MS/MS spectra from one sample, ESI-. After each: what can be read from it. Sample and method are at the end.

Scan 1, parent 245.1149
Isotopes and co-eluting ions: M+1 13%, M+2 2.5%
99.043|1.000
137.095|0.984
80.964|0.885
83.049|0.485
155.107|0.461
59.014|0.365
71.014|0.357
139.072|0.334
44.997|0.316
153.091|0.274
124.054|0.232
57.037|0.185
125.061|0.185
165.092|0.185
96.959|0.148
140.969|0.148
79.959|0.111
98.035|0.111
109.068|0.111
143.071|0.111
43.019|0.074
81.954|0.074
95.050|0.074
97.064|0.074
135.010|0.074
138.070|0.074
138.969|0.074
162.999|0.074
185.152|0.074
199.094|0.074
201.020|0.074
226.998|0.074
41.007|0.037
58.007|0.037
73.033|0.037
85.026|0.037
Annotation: Small ions: 98.035 C3H4N3O-, 71.014 C3H3O2-, 59.014 C2H3O2-, 57.037 C3H5O-, 43.019 C2H3O-. tR 84 s.

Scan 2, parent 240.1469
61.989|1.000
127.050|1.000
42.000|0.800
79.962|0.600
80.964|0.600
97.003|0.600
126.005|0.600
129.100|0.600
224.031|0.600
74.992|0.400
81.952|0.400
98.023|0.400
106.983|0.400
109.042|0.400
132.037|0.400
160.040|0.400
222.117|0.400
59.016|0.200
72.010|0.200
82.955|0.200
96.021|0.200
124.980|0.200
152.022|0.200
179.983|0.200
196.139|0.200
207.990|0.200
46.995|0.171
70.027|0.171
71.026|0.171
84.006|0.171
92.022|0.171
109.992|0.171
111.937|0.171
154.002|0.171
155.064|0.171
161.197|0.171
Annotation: Small ions: 71.026 C2H3N2O-. tR 82 s.

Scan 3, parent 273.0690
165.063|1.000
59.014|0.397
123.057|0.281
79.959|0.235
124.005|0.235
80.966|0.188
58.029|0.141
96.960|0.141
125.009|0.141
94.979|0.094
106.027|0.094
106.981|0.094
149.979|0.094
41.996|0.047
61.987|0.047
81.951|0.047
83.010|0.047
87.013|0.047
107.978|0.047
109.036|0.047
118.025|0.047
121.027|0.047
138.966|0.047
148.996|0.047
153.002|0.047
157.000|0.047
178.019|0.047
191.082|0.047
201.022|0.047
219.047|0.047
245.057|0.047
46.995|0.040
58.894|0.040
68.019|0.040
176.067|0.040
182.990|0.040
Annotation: Small ions: 59.014 C2H3O2-, 58.029 C2H4NO-. tR 83 s.

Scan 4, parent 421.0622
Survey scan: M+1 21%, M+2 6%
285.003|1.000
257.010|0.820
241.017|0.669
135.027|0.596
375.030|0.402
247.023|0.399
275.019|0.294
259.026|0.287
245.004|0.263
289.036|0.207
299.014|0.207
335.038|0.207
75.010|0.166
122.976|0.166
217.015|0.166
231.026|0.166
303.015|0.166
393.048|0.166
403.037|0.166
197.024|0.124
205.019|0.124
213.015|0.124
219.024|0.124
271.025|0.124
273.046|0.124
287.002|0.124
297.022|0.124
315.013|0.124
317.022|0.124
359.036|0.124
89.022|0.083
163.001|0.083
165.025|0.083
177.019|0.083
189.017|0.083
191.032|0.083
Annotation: Small ions: 75.010 C2H3O3-. Candidate ion formulas, none certain: C17H17N4O5S2-, score 0.10. tR 81 s.

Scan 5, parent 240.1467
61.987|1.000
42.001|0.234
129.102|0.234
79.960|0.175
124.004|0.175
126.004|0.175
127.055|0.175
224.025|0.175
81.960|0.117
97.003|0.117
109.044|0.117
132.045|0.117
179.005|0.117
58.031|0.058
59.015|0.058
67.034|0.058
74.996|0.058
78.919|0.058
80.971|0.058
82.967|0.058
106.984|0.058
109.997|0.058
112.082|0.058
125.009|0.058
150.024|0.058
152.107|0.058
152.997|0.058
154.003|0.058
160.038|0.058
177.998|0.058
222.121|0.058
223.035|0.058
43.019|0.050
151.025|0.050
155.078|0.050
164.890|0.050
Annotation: Unknown. tR 84 s.

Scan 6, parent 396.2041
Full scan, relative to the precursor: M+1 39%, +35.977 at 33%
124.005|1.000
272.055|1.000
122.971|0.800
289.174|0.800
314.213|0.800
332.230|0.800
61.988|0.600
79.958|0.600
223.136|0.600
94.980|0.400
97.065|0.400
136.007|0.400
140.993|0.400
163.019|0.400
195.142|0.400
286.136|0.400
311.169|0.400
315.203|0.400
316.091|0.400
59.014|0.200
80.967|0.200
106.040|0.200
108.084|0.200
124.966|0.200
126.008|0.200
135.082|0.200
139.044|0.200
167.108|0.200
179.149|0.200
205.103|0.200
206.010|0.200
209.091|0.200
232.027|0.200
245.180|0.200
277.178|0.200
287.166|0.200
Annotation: Small ions: 108.084 C7H10N-, 59.014 C2H3O2-. tR 87 s.

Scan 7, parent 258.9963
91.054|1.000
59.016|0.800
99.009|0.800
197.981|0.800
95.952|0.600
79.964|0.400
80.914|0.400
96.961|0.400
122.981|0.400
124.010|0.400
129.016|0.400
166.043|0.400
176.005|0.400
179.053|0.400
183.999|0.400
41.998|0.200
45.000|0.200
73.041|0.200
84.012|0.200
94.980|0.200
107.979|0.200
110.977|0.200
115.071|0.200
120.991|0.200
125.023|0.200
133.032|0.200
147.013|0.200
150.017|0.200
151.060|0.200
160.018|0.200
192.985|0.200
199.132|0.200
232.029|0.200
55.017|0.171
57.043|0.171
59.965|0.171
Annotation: Small ions: 73.041 C2H5N2O-, 59.016 C2H3O2-. tR 82 s.

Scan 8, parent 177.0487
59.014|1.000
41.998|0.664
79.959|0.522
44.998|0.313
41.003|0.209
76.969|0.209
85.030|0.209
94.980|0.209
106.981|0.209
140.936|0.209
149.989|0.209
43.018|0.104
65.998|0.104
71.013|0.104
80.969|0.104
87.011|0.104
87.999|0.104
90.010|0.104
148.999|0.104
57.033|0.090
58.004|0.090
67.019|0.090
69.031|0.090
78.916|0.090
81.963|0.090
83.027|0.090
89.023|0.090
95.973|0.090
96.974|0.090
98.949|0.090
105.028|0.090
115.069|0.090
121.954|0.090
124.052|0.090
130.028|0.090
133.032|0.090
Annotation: Small ions: 83.027 C3H3N2O-, 71.013 C3H3O2-. tR 83 s.

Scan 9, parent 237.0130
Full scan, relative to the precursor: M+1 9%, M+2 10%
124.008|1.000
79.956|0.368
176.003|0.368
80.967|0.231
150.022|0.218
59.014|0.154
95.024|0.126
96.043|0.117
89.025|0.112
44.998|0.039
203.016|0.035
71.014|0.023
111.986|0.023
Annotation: Small ions: 89.025 C3H5O3-, 59.014 C2H3O2-. tR 81 s.

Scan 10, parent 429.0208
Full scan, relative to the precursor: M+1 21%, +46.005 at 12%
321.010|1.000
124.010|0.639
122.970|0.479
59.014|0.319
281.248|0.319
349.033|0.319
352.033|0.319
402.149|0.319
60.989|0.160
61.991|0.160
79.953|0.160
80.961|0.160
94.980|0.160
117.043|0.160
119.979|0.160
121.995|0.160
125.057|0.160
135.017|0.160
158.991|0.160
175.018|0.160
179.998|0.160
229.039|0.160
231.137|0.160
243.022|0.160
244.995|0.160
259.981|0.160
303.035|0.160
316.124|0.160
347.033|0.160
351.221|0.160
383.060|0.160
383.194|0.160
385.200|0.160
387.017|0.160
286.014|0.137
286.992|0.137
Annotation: Losses from the precursor: C2H2O to 387.017. Small ions: 59.014 C2H3O2-. tR 82 s.

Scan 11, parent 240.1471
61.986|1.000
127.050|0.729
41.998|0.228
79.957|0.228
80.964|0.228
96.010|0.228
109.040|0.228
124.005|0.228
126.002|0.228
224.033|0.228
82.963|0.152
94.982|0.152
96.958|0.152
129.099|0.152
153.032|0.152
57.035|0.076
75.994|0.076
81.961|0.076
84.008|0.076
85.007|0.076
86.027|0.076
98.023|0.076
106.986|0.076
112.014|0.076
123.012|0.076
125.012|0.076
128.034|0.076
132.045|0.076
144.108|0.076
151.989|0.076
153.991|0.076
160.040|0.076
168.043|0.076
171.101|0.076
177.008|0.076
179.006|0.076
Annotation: No annotation. tR 88 s.

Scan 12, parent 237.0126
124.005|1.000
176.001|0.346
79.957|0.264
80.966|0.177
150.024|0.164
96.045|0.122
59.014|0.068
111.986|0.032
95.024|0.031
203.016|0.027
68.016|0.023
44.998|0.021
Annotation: Small ions: 59.014 C2H3O2-. Candidate ion formulas, none certain: C9H5N2O6-, score 0.11. tR 84 s.

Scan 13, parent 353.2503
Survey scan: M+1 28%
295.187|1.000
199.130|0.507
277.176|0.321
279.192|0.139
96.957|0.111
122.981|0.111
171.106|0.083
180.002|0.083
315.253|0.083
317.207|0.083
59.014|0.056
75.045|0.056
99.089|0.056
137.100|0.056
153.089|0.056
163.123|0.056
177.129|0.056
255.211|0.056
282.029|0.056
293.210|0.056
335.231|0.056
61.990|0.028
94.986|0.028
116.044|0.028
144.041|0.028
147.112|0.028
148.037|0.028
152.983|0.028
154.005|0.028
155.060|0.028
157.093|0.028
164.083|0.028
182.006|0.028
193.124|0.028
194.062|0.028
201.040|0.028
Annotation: Small ions: 75.045 C3H7O2-, 59.014 C2H3O2-. tR 81 s.

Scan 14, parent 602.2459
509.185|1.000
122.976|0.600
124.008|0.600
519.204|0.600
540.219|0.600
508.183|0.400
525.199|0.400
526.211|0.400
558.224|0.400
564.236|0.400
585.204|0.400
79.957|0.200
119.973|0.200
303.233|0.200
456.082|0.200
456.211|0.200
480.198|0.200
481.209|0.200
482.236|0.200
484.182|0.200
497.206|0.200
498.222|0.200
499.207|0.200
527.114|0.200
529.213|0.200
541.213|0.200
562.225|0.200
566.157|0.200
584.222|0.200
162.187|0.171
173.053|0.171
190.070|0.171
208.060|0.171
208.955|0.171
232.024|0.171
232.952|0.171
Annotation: No confident match or formula. tR 82 s.

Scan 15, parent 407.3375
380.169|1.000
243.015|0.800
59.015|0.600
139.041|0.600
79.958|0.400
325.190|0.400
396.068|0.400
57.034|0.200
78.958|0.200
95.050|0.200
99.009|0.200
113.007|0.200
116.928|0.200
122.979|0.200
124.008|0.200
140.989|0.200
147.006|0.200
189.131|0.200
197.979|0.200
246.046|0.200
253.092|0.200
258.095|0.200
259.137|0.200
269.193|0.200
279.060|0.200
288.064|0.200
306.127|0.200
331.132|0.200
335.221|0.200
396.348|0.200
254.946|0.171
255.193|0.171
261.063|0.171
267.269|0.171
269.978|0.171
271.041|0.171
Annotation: Small ions: 59.015 C2H3O2-, 57.034 C3H5O-. The spectrum may be mixed. tR 80 s.

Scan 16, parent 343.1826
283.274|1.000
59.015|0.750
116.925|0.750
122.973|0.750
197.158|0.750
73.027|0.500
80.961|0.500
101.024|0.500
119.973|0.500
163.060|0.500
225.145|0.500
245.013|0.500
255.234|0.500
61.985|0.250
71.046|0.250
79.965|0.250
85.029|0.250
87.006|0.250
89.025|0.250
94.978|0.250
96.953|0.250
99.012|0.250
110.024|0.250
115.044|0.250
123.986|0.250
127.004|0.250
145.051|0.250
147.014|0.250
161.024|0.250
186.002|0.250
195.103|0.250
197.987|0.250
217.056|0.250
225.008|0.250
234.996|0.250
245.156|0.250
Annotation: Small ions: 89.025 C3H5O3-, 59.015 C2H3O2-. tR 82 s.

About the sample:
Source: Haliotis discus hannai
Acquired on: ABI Sciex 5600 TripleTOF
Preparation in this study: Hepatopancreas of three pooled abalones ground in liquid nitrogen, extracted with methanol:acetonitrile:water 2:2:1, dried and reconstituted; HILIC UHPLC (BEH Amide) on TripleTOF 6600, positive and negative mode.
Material: hepatopancreas
Acclimation: 30 °C for 62 days
Method: negative ion mode, HILIC
Treatment: 31 °C acute heat for 3 hours
Run details: chromatography: HILIC; Acquity UPLC BEH Amide (100 x 2.1mm, 1.7µm)
Title: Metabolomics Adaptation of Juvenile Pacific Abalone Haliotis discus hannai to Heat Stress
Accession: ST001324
